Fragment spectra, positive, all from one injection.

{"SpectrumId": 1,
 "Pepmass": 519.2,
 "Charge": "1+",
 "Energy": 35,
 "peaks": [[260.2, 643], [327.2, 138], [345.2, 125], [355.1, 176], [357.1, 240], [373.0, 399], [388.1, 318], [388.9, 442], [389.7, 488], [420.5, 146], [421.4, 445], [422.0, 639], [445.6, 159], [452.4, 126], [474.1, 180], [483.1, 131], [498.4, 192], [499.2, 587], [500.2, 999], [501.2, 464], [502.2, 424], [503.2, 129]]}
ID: Tentative composition C25H36NaO10+. The call may need more than this one scan. tR 1202 s.

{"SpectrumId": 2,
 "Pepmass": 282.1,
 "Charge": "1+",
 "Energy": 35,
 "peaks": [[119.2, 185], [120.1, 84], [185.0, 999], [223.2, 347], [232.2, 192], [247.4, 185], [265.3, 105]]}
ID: Tentative composition C11H17NNaO6+. Another ion of the same compound would help confirm this. tR 1187 s.

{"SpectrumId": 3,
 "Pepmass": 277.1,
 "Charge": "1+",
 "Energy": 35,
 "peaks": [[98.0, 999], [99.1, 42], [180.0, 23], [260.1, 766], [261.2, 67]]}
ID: The ion is C11H21N2O6+. This scan alone may not settle the call. tR 1190 s.

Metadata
Source given for the study: Lotus japonicus
MS platform: LTQ-FT (Thermo Fisher Scientific)
Run details: tissue: leaf; organism: Lotus japonicus; ecotype: B-129
Data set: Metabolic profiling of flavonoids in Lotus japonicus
